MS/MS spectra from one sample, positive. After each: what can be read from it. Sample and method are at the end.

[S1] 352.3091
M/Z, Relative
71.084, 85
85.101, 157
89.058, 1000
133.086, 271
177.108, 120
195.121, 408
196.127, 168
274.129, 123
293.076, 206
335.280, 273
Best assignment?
Composition C18H42NO5+; not identified further. A better scan would help confirm this. Observed at 478 s.

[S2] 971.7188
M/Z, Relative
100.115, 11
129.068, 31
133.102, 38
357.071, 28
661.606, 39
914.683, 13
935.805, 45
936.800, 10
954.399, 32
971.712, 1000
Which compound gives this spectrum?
Composition C63H96NaO6+; not identified further. This ion alone may not settle the call. Observed at 451 s.

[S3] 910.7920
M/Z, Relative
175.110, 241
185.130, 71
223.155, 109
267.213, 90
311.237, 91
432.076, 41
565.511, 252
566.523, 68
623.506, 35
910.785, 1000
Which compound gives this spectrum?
Best ion formula, uncertain: C56H105NNaO6+. This ion alone may not settle the call. (p = 0.85). Observed at 476 s.
Peaks:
175.110: C10H16NaO+
311.237: C22H31O+
566.523: C37H69NNaO+
910.785: precursor

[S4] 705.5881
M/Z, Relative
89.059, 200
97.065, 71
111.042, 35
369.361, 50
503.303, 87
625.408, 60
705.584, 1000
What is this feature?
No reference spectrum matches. No confident formula. By mass alone: 97.065 C6H9O+, 89.059 C4H9O2+. Often a marker: 89.059 (polyethylene glycol unit); isomers are possible. Observed at 504 s.

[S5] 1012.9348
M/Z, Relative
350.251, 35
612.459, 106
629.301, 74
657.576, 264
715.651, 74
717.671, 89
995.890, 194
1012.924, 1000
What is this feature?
Best ion formula, uncertain: C65H122NO6+. Observed at 502 s.

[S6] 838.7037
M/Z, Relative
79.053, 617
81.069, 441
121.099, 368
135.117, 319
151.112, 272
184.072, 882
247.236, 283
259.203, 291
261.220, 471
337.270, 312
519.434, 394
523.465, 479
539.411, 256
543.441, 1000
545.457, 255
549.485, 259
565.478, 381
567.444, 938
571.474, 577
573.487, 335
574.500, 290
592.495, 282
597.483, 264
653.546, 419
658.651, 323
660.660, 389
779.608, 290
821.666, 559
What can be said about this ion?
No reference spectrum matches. No confident formula. By mass alone: 151.112 C10H15O+, 135.117 C10H15+, 81.069 C6H9+. Observed at 443 s.

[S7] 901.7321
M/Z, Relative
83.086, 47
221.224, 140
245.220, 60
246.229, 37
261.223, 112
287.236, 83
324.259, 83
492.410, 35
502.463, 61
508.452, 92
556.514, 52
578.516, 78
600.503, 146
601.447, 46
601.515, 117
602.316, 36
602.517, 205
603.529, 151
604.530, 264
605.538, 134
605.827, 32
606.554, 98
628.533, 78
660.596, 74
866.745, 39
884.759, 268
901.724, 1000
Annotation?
Best ion formula, uncertain: C57H98NaO6+. A better scan would help confirm this. Observed at 467 s.

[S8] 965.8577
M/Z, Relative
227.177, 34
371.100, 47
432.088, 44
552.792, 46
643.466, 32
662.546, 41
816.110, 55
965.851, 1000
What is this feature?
Best ion formula, uncertain: C63H113O6+. A better scan would help confirm this. Observed at 497 s.

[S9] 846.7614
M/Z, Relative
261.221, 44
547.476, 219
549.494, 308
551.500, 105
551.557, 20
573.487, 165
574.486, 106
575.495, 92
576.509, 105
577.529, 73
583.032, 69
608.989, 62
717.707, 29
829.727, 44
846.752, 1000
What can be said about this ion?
Composition C53H100NO6+; not identified further. Observed at 475 s.

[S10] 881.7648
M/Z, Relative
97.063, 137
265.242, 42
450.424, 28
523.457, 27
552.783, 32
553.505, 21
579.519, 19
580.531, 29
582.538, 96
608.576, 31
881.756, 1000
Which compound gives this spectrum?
Best ion formula, uncertain: C57H101O6+. A better scan would help confirm this. Observed at 482 s.

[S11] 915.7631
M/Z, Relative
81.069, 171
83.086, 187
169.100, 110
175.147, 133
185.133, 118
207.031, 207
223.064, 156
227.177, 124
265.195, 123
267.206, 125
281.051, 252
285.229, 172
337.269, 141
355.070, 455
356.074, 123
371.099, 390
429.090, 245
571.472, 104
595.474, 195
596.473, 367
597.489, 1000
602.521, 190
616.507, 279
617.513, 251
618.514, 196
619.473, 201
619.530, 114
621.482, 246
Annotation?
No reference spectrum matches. No confident formula. By mass alone: 83.086 C6H11+. Observed at 448 s.

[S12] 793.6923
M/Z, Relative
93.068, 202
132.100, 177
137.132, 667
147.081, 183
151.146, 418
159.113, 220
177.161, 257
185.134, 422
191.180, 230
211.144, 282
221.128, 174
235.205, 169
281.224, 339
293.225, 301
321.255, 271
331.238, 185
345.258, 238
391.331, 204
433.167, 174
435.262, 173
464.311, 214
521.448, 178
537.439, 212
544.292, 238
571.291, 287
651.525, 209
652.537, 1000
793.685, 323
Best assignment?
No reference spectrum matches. No confident formula. By mass alone: 137.132 C10H17+. Observed at 513 s.

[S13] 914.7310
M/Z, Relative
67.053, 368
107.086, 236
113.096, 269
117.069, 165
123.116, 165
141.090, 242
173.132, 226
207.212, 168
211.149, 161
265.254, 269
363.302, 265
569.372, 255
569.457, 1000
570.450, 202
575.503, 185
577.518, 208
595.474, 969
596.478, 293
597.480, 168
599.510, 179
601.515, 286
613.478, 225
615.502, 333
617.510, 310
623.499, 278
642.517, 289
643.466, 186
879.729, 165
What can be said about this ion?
Best ion formula, uncertain: C59H96NO6+. (p = 0.85). Observed at 451 s.
Peaks:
67.053: C5H7+
107.086: C8H11+
113.096: C7H13O+
117.069: C9H9+
123.116: C9H15+
173.132: C13H17+
207.212: C15H27+
211.149: C16H19+
265.254: C18H33O+
363.302: C27H39+
569.372: C34H51NO6+•
569.457: C37H61O4+
570.450: C36H60NO4+
575.503: C37H67O4+
577.518: C37H69O4+
601.515: C39H69O4+
613.478: C39H65O5+
615.502: C42H65NO2+•
617.510: C39H69O5+
623.499: C41H67O4+
642.517: C41H70O5+•

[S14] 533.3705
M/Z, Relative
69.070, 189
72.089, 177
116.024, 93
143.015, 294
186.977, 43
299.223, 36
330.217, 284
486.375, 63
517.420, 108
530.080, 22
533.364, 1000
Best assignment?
Best ion formula, uncertain: C26H54NaO9+. This ion alone may not settle the call. Observed at 512 s.

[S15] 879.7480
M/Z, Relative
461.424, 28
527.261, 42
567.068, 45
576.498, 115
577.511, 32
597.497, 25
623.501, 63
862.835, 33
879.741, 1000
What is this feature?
Best ion formula, uncertain: C57H99O6+. Observed at 473 s.

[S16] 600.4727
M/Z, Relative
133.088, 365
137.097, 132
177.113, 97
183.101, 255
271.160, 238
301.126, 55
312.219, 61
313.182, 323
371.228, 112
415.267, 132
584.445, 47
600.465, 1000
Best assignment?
Composition C30H66NO10+; not identified further. Observed at 538 s.

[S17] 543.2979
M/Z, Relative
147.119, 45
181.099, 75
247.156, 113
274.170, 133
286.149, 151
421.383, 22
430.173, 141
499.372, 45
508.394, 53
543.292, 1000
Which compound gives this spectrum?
Best ion formula, uncertain: C29H44NaO8+. This ion alone may not settle the call. Observed at 522 s.

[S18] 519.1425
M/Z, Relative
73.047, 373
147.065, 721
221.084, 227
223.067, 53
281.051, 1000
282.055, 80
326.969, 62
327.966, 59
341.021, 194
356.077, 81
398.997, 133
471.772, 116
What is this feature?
Reads as siloxane background ion. (p = 0.95). Observed at 456 s.

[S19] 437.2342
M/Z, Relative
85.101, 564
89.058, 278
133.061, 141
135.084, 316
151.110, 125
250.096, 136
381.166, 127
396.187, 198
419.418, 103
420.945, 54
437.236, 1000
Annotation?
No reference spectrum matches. No confident formula. Losses from the precursor: C4H8 to 381.166. By mass alone: 85.101 C6H13+. Observed at 532 s.

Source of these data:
Acquired on: 6560 Q-TOF LC/MS
Study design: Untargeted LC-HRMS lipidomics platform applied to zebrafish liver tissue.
Run type: pooled QC
Data set: Lipidomics of zebrafish liver tissues
Tags: lipidomics
MassIVE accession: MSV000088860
